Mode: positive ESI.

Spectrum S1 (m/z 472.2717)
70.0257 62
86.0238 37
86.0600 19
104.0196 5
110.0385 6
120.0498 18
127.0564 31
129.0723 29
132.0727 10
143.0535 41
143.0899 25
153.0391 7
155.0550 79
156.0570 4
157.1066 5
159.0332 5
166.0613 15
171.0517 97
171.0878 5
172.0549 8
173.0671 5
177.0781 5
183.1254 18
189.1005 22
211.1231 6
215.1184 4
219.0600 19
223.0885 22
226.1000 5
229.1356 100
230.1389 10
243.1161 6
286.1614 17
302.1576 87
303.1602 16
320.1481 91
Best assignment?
Fragments with one fitting formula: 86.0600 C4H8NO+, 86.0238 C3H4NO2+. tR 2.7 min.

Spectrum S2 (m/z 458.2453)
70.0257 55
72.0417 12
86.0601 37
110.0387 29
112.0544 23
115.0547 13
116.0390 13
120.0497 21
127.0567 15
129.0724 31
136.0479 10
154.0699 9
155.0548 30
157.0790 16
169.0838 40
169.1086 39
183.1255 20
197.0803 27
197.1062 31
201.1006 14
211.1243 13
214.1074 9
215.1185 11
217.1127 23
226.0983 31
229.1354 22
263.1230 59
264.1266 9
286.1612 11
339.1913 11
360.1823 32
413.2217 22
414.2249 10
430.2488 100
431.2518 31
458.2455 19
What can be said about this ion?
Precursor loses CO to 430.2488, CH3NO to 413.2217. Fragments with one fitting formula: 115.0547 C9H7+, 86.0601 C4H8NO+. tR 2.8 min.

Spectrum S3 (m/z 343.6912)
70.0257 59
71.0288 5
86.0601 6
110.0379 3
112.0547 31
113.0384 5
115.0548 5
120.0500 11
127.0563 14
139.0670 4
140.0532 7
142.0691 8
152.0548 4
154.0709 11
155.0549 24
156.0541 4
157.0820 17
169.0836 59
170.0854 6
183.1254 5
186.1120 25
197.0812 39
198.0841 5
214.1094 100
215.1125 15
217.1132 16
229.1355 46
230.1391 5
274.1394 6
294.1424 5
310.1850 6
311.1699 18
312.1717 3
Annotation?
Fragments with one fitting formula: 115.0548 C9H7+, 113.0384 C9H5+, 86.0601 C4H8NO+. tR 2.8 min.

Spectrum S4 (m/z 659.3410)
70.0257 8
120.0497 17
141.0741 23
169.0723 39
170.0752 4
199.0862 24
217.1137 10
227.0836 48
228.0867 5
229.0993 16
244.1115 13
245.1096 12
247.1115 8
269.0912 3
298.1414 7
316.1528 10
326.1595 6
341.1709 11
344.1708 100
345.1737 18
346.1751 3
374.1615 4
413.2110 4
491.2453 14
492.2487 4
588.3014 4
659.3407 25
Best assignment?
Tentative composition C32H47N6O9+. The call may need more than this one scan. tR 2.9 min.
Chance of each structure for C32H46N6O9 [M+H]+: CC(N)C(=O)N1CCCC1C(=O)NC(Cc1ccccc1)C(=O)N1CCCC1C(=O)NC(CCC(=O)O)C(=O)NC(C(=O)O)C(C)C (in silico) (15%) | other (85%)
Annotated peaks: 169.0723: C6H9N4O2+ | 199.0862: C12H11N2O+ | 244.1115: C18H14N+ | 245.1096: C5H17N4O7+ | 247.1115: C18H15O+ | 326.1595: C16H24NO6+ | 659.3407: C32H47N6O9+ (precursor)

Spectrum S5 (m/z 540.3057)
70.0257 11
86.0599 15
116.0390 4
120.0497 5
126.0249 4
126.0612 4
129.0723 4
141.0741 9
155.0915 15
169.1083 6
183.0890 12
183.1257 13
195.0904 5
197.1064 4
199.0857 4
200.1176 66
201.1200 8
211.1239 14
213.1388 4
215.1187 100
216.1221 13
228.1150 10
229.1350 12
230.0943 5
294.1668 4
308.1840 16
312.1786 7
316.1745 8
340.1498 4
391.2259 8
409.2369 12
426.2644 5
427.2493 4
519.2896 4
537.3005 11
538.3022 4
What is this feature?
Fragments with one fitting formula: 169.1083 C7H13N4O+, 86.0599 C4H8NO+. tR 3.0 min.

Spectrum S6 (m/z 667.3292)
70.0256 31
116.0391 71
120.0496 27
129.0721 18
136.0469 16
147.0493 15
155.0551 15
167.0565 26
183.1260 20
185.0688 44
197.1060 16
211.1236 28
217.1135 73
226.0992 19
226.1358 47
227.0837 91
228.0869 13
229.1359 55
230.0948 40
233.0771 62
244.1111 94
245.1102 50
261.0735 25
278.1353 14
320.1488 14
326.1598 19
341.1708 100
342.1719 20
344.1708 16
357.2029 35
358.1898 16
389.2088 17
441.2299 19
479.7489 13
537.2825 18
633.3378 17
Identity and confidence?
Precursor loses H2S to 633.3378. tR 3.0 min.

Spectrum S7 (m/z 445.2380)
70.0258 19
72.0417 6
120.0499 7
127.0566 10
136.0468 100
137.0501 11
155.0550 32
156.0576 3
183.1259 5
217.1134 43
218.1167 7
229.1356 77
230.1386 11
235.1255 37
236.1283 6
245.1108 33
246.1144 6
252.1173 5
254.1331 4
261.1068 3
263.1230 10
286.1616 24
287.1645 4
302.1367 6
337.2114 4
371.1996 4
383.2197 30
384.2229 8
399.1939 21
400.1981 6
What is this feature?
Probably not a sample metabolite as such: magnesium adduct ion, MgC17H38N2O8Na+. tR 3.3 min.

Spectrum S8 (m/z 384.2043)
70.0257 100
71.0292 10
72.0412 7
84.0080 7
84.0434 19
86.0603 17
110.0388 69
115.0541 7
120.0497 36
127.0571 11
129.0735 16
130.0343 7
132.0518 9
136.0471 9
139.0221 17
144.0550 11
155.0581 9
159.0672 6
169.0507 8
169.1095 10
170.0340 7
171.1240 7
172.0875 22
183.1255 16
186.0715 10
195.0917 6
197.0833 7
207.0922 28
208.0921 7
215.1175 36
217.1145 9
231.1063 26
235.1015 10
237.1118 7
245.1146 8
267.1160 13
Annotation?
Fragments with one fitting formula: 171.1240 C7H15N4O+, 144.0550 C8H6N3+, 115.0541 C9H7+, 86.0603 C4H8NO+, 84.0080 C3H2NO2+. tR 3.5 min.

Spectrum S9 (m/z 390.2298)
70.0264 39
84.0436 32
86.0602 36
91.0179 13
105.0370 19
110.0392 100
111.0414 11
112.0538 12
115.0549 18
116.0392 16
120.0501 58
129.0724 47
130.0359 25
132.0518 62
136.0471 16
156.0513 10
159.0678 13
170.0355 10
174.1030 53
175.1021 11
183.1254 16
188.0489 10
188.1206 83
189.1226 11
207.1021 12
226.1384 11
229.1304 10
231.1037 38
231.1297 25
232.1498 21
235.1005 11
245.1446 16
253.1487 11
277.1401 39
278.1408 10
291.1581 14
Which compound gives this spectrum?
Fragments with one fitting formula: 115.0549 C9H7+, 86.0602 C4H8NO+, 84.0436 C4H6NO+. Often a marker: 84.0436 (glutamate or glutamine fragment); isomers are possible. tR 3.8 min.

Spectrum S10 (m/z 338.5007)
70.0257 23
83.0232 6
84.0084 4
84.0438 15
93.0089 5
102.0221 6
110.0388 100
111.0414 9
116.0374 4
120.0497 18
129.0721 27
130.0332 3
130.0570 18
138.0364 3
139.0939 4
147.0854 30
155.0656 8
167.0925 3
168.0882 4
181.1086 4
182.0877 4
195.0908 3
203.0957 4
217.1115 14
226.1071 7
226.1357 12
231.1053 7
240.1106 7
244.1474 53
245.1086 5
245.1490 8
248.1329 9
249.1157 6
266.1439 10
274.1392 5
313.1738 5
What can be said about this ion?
Fragments with one fitting formula: 84.0438 C4H6NO+, 83.0232 C3H3N2O+. Often a marker: 84.0438 (glutamate or glutamine fragment); isomers are possible. tR 3.8 min.

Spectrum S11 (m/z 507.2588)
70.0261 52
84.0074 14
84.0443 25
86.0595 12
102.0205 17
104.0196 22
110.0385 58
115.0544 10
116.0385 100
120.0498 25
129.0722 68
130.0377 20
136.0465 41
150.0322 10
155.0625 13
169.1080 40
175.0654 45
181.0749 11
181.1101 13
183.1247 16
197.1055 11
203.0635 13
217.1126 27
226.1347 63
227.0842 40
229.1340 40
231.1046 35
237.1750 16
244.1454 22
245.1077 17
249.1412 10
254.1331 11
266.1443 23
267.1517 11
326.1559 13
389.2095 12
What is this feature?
Fragments with one fitting formula: 169.1080 C7H13N4O+, 115.0544 C9H7+, 86.0595 C4H8NO+, 84.0443 C4H6NO+, 84.0074 C3H2NO2+. Often a marker: 84.0443 (glutamate or glutamine fragment); isomers are possible. tR 3.9 min.

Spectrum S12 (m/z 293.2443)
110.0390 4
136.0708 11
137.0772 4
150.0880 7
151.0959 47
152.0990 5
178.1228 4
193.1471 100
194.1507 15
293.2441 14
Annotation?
Ranked ion formulas (unconfirmed): C14H33N2O4+ (score 0.22, explains 44%). tR 3.9 min.

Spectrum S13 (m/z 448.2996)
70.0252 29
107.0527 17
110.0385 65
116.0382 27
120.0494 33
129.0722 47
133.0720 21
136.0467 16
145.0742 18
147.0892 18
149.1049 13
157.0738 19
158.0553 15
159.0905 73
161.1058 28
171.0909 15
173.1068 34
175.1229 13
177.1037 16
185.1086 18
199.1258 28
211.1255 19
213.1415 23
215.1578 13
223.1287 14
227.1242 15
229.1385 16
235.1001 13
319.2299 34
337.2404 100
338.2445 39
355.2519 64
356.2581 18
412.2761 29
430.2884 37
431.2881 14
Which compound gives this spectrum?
Precursor loses H2O to 430.2884, 2 H2O to 412.2761. Fragments with one fitting formula: 173.1068 C11H13N2+, 171.0909 C11H11N2+. tR 3.9 min.

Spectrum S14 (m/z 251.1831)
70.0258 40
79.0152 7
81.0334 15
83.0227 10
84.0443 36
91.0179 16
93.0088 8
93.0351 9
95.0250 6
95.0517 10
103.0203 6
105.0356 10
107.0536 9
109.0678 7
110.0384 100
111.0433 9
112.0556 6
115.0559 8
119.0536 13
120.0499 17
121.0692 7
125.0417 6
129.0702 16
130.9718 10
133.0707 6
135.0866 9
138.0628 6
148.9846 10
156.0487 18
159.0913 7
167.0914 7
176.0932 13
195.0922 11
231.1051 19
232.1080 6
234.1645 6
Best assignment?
Fragments with one fitting formula: 84.0443 C4H6NO+. Often a marker: 84.0443 (glutamate or glutamine fragment); isomers are possible. tR 4.0 min.

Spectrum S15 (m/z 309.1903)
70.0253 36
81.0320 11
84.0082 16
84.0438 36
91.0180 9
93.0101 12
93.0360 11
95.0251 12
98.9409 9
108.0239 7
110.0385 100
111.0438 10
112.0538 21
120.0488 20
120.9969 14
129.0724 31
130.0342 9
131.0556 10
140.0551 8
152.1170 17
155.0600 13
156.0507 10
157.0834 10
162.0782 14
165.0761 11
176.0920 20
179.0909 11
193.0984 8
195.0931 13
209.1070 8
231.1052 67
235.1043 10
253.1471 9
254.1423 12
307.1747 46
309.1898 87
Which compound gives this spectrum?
Fragments with one fitting formula: 84.0438 C4H6NO+, 84.0082 C3H2NO2+. Often a marker: 84.0438 (glutamate or glutamine fragment); isomers are possible. tR 4.0 min.

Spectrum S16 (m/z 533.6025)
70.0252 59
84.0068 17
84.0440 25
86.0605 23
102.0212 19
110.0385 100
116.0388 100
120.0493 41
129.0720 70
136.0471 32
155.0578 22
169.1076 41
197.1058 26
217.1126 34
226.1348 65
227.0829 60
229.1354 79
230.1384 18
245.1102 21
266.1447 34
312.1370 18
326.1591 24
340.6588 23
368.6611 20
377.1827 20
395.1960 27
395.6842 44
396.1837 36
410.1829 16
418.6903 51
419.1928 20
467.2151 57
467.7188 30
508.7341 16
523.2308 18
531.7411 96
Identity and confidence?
Fragments with one fitting formula: 169.1076 C7H13N4O+, 86.0605 C4H8NO+, 84.0440 C4H6NO+. Often a marker: 84.0440 (glutamate or glutamine fragment); isomers are possible. tR 4.0 min.

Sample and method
Sample origin: Paenibacillus
Instrument: impact HD
Sample metadata: medium: BHI; material: bacterial culture extract; time: 48 h
Study: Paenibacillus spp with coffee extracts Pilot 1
Tags: Paenibacillus, Coffee
